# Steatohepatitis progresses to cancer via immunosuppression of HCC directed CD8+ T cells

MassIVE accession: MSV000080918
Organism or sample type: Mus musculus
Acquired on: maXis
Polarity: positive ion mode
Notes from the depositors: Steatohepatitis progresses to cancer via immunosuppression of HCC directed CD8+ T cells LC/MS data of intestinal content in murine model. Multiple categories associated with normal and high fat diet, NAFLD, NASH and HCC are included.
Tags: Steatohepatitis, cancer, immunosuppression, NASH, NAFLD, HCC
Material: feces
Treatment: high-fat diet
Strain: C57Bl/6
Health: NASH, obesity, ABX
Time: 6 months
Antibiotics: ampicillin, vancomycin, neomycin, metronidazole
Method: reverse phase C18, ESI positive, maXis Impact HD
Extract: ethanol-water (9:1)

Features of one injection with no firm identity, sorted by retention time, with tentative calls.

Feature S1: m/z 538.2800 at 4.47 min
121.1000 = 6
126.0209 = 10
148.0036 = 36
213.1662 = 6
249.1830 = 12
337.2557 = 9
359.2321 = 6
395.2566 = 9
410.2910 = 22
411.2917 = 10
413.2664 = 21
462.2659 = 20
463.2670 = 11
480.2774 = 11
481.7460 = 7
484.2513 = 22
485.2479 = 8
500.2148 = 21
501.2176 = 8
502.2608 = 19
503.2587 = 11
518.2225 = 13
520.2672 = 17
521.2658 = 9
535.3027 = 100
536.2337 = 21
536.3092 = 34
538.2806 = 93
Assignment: Ion formula C26H45NNaO7S+; adduct and structure open.

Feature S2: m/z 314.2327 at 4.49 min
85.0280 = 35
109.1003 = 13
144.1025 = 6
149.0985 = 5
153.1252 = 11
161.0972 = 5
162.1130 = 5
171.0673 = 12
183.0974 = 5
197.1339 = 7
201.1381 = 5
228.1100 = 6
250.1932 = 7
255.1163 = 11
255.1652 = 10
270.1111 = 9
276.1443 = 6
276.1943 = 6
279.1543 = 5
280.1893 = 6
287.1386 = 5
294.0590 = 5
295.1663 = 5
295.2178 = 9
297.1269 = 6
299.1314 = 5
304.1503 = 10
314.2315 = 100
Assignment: Ion formula C17H32NO4+; adduct and structure open.

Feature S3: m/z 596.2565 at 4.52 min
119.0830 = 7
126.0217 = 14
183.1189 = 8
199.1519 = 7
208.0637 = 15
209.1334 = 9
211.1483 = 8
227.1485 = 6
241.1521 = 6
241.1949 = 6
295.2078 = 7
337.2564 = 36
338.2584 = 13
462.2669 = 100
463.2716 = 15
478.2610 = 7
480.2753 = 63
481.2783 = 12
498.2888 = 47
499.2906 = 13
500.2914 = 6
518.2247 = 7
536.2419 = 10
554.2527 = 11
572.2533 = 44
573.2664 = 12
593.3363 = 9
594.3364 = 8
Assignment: Ion formula C26H46NO10S2+; adduct and structure open.

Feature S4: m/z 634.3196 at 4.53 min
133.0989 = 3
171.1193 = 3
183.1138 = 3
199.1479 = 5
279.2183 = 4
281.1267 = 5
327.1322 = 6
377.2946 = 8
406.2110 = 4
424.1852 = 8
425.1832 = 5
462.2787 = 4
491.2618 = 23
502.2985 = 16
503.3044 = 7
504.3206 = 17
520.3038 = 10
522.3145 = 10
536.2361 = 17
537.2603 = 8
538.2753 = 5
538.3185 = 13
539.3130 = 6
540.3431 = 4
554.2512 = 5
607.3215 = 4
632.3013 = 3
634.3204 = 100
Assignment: Ion C32H45N5NaO7+, likely [M+Na]+ of C32H45N5O7; structure open. Another ion of the same compound would help confirm this.
Peak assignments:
  199.1479 C15H19+
  279.2183 C15H27N4O+
  281.1267 C15H18N2NaO2+
  327.1322 C16H20N2NaO4+
  377.2946 C26H37N2+
  406.2110 C22H29N3NaO3+
  424.1852 C21H27N3NaO5+
  462.2787 C31H34N4+•
  491.2618 C26H36N4NaO4+
  502.2985 C24H41N5NaO5+
  536.2361 C27H35N3NaO7+
  537.2603 C30H37N2O7+
  538.2753 C27H39N4NaO6+•
  539.3130 C31H43N2O6+
  634.3204 C32H45N5NaO7+ (precursor)

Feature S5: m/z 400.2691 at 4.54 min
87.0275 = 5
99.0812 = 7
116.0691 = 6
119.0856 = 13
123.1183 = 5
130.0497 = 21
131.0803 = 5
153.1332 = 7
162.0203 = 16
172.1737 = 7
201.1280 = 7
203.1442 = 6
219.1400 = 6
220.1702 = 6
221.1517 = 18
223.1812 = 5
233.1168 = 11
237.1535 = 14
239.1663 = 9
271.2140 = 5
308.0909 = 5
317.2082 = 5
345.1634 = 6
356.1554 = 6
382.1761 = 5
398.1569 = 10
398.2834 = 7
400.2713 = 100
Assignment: Tentative composition C21H38NO6+.

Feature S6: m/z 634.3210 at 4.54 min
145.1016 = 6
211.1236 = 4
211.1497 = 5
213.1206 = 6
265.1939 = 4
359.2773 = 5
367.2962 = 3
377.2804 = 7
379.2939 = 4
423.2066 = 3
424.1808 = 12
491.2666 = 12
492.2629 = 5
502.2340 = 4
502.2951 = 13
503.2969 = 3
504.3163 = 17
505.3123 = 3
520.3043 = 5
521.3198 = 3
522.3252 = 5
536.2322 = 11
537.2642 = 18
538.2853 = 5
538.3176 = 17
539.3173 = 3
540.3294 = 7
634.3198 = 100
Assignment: Ion formula C32H45N5NaO7+; adduct and structure open. Another ion of the same compound would help confirm this.

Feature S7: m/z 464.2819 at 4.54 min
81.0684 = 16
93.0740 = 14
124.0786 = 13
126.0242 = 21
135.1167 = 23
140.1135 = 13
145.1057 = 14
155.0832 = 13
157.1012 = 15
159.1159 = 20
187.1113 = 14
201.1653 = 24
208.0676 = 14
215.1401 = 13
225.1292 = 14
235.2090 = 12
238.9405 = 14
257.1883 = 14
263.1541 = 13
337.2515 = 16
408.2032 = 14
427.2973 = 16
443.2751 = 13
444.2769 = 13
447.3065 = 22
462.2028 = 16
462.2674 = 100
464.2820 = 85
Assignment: Tentative composition C26H42NO4S+. A better scan would help confirm this.

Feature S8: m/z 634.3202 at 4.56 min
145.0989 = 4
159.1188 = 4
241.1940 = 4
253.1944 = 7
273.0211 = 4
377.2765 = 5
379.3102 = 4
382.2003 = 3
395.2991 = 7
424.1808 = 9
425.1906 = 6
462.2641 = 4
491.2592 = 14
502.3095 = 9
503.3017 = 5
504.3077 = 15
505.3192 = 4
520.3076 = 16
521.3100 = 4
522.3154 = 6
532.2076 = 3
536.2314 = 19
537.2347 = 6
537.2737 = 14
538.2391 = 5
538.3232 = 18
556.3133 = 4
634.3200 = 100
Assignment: Ion C32H45N5NaO7+, likely [M+Na]+ of C32H45N5O7; structure open. Another ion of the same compound would help confirm this.
Peak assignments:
  253.1944 C19H25+
  379.3102 C26H39N2+
  424.1808 C16H27N5NaO7+
  425.1906 C18H27N5O7+•
  491.2592 C23H38N3NaO7+•
  505.3192 C30H41N4O3+
  532.2076 C27H31N3NaO7+
  538.2391 C26H35N4NaO7+•
  634.3200 C32H45N5NaO7+ (precursor)

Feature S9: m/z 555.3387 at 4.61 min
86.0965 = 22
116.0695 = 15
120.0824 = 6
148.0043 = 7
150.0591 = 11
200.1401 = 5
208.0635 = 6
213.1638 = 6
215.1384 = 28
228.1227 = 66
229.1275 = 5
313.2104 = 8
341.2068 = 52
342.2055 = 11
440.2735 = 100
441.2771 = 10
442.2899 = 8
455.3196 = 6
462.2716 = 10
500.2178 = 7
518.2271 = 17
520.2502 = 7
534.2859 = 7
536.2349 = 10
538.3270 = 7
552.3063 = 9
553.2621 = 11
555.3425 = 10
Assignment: Ion C27H47N4O8+, likely [M+H]+ of C27H46N4O8; structure open.
Peak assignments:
  86.0965 C5H12N+
  200.1401 C9H18N3O2+
  213.1638 C16H21+
  215.1384 C10H19N2O3+
  228.1227 C11H18NO4+
  341.2068 C17H29N2O5+
  442.2899 C22H40N3O6+
  555.3425 C27H47N4O8+ (precursor)

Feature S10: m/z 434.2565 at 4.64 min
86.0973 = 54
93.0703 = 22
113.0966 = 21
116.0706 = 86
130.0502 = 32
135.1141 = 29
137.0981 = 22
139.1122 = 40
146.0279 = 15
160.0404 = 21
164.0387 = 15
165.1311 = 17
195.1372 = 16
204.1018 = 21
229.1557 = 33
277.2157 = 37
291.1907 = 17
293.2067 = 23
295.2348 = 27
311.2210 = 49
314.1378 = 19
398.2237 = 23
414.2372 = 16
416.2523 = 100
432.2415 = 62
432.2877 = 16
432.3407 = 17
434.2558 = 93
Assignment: Fragments with one fitting formula: 139.1122 C9H15O+, 130.0502 C5H8NO3+, 116.0706 C5H10NO2+, 113.0966 C7H13O+, 93.0703 C7H9+.

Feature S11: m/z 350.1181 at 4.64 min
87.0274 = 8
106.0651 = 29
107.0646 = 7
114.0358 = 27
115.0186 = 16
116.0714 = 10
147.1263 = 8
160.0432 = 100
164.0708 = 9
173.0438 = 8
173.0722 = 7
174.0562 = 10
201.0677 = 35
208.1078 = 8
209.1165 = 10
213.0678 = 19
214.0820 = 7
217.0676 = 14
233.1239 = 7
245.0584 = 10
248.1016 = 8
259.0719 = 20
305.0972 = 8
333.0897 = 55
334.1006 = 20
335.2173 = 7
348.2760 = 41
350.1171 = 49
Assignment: [M+H]+ of C16H19N3O4S; a weak lead is Ampicillin, CC1(C)SC2C(NC(=O)C(N)c3ccccc3)C(=O)N2C1C(=O)O or something close to it.
Peak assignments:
  106.0651 C7H8N+
  107.0646 C3H11N2S+
  116.0714 C5H10NO2+
  160.0432 C6H10NO2S+
  164.0708 C9H10NO2+
  208.1078 C10H14N3O2+
  209.1165 C12H17O3+
  214.0820 C8H12N3O4+
  217.0676 C13H13OS+
  245.0584 C9H13N2O4S+
  259.0719 C13H11N2O4+
  333.0897 C16H17N2O4S+
  350.1171 C16H20N3O4S+ (precursor)
Ranked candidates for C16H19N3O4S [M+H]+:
  Ampicillin, CC1(C)SC2C(NC(=O)C(N)c3ccccc3)C(=O)N2C1C(=O)O 0.61
  something else 0.39

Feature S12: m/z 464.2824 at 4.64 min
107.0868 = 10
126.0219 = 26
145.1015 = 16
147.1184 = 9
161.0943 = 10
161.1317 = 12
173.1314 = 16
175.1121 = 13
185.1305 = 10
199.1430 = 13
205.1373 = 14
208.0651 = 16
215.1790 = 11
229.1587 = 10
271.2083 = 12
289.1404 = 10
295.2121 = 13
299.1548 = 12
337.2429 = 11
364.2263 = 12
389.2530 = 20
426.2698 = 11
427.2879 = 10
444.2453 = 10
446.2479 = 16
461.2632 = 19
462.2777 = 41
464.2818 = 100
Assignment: Ion formula C26H42NO4S+; adduct and structure open. A better scan would help confirm this.

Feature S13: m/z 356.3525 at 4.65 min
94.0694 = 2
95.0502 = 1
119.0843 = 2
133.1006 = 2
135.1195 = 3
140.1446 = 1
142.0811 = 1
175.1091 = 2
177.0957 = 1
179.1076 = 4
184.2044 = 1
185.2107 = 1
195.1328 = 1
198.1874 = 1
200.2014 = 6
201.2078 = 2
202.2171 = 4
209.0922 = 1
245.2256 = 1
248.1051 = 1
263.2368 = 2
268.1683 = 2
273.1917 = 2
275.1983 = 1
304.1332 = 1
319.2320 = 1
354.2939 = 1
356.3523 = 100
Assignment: Ion formula C22H46NO2+; adduct and structure open.

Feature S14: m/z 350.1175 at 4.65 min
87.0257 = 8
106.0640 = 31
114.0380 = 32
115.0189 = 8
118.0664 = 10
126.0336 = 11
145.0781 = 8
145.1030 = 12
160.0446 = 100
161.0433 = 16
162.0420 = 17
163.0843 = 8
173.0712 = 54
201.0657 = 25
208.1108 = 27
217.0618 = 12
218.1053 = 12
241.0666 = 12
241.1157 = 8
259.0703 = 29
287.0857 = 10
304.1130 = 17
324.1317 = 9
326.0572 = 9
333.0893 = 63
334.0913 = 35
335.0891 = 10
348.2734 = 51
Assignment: Tentative composition C16H20N3O4S+.

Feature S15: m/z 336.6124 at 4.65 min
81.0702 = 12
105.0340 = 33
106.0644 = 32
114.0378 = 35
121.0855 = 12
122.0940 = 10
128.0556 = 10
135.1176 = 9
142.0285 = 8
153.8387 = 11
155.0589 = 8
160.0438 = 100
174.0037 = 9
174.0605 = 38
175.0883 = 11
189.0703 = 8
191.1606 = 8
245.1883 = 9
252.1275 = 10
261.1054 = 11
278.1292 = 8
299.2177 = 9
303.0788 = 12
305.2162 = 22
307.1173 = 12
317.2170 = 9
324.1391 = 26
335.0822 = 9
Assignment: Fragments with one fitting formula: 121.0855 C5H13O3+, 81.0702 C6H9+.

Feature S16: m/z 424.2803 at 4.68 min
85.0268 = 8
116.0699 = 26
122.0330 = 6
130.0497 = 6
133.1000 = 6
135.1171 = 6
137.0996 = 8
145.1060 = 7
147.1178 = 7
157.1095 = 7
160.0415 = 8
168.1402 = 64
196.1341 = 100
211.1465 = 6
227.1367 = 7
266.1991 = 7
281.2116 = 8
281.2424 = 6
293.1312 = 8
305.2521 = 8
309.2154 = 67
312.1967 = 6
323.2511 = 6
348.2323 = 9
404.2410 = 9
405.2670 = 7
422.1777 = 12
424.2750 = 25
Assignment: Tentative composition C22H38N3O5+.

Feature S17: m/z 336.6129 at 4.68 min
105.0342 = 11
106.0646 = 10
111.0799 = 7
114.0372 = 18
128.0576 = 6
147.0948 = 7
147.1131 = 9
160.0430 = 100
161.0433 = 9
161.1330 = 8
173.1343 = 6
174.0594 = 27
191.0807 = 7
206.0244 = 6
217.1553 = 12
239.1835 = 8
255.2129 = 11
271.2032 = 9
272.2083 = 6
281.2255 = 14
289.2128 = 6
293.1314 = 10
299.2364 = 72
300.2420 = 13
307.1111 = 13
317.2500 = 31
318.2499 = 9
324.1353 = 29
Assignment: Fragments with one fitting formula: 106.0646 C7H8N+.

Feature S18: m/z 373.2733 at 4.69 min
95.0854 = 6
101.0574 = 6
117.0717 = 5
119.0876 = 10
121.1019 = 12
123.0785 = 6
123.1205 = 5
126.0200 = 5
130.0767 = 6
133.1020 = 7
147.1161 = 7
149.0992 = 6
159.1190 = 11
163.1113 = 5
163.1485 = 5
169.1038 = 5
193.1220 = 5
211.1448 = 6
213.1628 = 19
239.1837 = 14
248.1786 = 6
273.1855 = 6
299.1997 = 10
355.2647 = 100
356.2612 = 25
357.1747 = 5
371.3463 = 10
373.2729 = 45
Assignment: Ion formula C24H37O3+; adduct and structure open.

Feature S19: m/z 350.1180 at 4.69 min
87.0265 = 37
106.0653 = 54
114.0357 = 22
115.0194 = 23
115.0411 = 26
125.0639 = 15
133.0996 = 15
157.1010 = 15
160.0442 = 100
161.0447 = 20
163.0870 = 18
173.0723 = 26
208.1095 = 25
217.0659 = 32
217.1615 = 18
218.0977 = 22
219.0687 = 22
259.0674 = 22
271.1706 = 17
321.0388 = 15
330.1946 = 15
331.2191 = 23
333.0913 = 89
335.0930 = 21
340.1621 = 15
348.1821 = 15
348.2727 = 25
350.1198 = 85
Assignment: Precursor loses NH3 to 333.0913. Fragments with one fitting formula: 157.1010 C12H13+, 106.0653 C7H8N+.
